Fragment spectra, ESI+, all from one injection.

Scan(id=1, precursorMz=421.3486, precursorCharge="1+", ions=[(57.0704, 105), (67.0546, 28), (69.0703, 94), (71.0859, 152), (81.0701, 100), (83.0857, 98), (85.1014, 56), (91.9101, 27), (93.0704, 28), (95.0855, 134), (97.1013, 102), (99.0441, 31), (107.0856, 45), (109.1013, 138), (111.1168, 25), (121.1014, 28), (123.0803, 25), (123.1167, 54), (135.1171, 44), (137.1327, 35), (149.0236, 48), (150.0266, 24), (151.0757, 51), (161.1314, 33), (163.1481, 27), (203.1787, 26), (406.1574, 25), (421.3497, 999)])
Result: Small ions: 163.1481 C12H19+, 151.0757 C9H11O2+, 137.1327 C10H17+, 135.1171 C10H15+, 123.1167 C9H15+, 123.0803 C8H11O+, 121.1014 C9H13+, 111.1168 C8H15+, 109.1013 C8H13+, 107.0856 C8H11+, 99.0441 C5H7O2+, 97.1013 C7H13+, 95.0855 C7H11+, 93.0704 C7H9+, 85.1014 C6H13+, 83.0857 C6H11+, 81.0701 C6H9+, 71.0859 C5H11+, 69.0703 C5H9+, 67.0546 C5H7+, 57.0704 C4H9+. No formula scored well. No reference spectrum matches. Retention 9.4 min.

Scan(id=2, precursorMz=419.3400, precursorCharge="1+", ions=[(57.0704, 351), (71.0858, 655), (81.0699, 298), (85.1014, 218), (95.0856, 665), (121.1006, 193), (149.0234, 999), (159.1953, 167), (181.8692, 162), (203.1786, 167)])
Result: Small ions: 121.1006 C9H13+, 95.0856 C7H11+, 85.1014 C6H13+, 81.0699 C6H9+, 71.0858 C5H11+, 57.0704 C4H9+. No formula scored well. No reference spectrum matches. Retention 9.5 min.

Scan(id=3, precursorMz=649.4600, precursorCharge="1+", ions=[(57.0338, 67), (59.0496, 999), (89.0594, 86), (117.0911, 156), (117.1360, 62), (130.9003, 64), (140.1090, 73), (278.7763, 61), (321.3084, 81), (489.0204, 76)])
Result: Small ions: 117.0911 C6H13O2+, 89.0594 C4H9O2+, 59.0496 C3H7O+, 57.0338 C3H5O+. Ranked ion formulas (unconfirmed): C45H61O3+ (score 0.23, explains 55%). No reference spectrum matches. Retention 9.5 min.

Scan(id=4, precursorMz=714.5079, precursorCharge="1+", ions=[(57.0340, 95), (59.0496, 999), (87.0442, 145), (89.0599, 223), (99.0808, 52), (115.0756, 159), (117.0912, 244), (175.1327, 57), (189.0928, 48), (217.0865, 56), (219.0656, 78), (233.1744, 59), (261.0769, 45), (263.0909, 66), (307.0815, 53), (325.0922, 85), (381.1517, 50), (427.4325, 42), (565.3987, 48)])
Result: Small ions: 117.0912 C6H13O2+, 115.0756 C6H11O2+, 99.0808 C6H11O+, 89.0599 C4H9O2+, 87.0442 C4H7O2+, 59.0496 C3H7O+, 57.0340 C3H5O+. No formula scored well. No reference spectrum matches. Retention 9.6 min.

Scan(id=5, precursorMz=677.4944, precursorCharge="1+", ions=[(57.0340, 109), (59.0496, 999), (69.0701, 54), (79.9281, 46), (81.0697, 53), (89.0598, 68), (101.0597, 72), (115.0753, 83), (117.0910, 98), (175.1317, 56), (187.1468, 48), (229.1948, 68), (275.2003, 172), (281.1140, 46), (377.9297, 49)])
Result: Small ions: 117.0910 C6H13O2+, 115.0753 C6H11O2+, 101.0597 C5H9O2+, 89.0598 C4H9O2+, 81.0697 C6H9+, 69.0701 C5H9+, 59.0496 C3H7O+, 57.0340 C3H5O+. Ranked ion formulas (unconfirmed): C35H69N2O10+ (score 0.24, explains 81%); C38H70NaO8+ (score 0.11, explains 81%). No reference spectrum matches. Retention 9.7 min.

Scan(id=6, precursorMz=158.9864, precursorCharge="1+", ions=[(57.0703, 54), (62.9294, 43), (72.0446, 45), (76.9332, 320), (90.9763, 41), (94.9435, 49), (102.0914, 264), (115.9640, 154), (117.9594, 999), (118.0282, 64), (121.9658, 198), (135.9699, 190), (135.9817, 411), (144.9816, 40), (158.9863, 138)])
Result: Reads as inorganic or metal-containing ion. Confidence 0.80. Retention 9.7 min.

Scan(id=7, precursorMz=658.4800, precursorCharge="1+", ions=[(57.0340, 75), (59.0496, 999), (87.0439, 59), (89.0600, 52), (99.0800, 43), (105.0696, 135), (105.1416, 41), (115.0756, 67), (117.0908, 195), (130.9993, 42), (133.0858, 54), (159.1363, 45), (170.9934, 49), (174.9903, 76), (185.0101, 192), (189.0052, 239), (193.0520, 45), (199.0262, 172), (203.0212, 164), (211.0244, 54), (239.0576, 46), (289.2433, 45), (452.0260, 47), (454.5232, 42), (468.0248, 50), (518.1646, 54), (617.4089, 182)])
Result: Small ions: 133.0858 C6H13O3+, 117.0908 C6H13O2+, 115.0756 C6H11O2+, 105.0696 C8H9+, 89.0600 C4H9O2+, 87.0439 C4H7O2+, 59.0496 C3H7O+, 57.0340 C3H5O+. Ranked ion formulas (unconfirmed): C36H69NO7P+ (score 0.44, explains 80%). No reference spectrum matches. Retention 9.7 min.

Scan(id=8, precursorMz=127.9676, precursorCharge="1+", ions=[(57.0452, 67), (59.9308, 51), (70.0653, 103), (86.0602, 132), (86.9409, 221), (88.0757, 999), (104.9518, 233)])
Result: No formula scored well. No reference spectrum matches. Retention 9.7 min.

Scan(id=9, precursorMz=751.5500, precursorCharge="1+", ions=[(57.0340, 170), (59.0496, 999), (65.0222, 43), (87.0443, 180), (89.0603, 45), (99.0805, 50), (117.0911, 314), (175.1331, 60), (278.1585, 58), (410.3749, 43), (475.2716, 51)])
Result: Small ions: 117.0911 C6H13O2+, 99.0805 C6H11O+, 87.0443 C4H7O2+, 59.0496 C3H7O+, 57.0340 C3H5O+. No formula scored well. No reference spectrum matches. Retention 9.8 min.

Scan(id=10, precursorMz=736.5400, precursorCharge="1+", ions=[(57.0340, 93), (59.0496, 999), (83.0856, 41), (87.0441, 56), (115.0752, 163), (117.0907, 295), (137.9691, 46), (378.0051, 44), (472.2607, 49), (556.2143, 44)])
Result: Small ions: 117.0907 C6H13O2+, 115.0752 C6H11O2+, 87.0441 C4H7O2+, 59.0496 C3H7O+, 57.0340 C3H5O+. No formula scored well. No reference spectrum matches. Retention 9.8 min.

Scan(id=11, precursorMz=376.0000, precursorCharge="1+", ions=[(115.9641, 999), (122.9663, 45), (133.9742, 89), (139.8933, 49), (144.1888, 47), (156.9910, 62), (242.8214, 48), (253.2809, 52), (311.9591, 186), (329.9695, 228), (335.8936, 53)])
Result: Reads as inorganic or metal-containing ion. Confidence 0.80. Retention 9.9 min.

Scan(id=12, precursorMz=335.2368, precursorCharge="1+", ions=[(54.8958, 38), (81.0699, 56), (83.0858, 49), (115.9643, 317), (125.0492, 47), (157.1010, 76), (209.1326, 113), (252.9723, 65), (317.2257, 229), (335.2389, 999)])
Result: Ion formula probably C24H31O+. This scan alone may not settle the call. Confidence 0.80. Retention 10.2 min.
Structure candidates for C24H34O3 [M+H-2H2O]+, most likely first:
  3-Oxo-5beta-chola-7,11-dien-24-oic Acid, CC(CCC(=O)O)C1CCC2C3=CCC4CC(=O)CCC4(C)C3C=CC21C 0.13
  not listed 0.87
Peak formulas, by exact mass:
  81.0699 = C6H9+
  83.0858 = C6H11+
  157.1010 = C12H13+
  209.1326 = C16H17+
  317.2257 = C24H29+ (H2O lost)
  335.2389 = precursor

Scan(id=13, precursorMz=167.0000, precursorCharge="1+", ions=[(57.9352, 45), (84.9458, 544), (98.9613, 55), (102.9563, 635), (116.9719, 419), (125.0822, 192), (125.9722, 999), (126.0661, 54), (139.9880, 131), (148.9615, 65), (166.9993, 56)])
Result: Reads as inorganic or metal-containing ion. Confidence 0.80. Retention 10.2 min.

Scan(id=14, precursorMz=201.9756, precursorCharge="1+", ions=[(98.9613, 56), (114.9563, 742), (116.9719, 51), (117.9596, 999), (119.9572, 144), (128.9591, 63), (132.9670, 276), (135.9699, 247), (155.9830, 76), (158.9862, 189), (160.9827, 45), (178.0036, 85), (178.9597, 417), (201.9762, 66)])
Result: Reads as inorganic or metal-containing ion. Confidence 0.80. Retention 10.6 min.

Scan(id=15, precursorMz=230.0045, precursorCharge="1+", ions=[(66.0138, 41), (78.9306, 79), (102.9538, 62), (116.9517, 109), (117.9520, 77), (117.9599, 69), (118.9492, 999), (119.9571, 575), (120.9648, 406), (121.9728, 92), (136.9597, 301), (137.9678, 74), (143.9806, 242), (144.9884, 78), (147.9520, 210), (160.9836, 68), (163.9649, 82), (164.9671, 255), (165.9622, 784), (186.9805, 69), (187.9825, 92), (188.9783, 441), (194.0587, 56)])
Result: Reads as inorganic or metal-containing ion. Confidence 0.80. Retention 10.6 min.

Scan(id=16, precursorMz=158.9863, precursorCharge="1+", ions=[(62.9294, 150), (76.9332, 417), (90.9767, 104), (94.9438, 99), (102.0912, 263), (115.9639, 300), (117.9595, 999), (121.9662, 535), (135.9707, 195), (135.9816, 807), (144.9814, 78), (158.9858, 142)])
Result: Reads as inorganic or metal-containing ion. Confidence 0.80. Retention 11.0 min.

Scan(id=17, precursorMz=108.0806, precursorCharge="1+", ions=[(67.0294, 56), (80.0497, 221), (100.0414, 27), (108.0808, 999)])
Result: C7H10N+; most likely C7H9N as [M+H]+. No structure assigned. Confidence 0.83. Retention 11.0 min.
Structure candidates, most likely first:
  3-ethylpyridine, CCc1cccnc1 as [M+H]+ 0.26
  1-ethylpyridin-1-ium, CC[n+]1ccccc1 as [M]+ 0.06
  not listed 0.68
Peak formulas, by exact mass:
  80.0497 = C5H6N+ (C2H4 lost)
  108.0808 = precursor

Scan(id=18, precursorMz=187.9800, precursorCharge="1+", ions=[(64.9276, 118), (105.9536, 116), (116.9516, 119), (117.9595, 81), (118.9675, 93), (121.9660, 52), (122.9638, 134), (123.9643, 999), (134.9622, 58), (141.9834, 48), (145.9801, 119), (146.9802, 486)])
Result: Reads as inorganic or metal-containing ion. Confidence 0.80. Retention 11.1 min.

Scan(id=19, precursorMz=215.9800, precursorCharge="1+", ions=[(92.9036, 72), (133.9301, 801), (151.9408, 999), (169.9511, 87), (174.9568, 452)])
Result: Reads as inorganic or metal-containing ion. Confidence 0.80. Retention 11.4 min.

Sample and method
Organism or sample type: Mus musculus
Mass spectrometer: Q Exactive
Preparation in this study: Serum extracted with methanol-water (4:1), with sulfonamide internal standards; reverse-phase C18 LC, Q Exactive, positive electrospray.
Treatment: control (no sleep deprivation)
Material: serum
Method: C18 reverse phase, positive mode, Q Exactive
Health: healthy
Strain: C57BL/6N
Extract: methanol-water (4:1)
Project: ONR Primary - plasma
Accession: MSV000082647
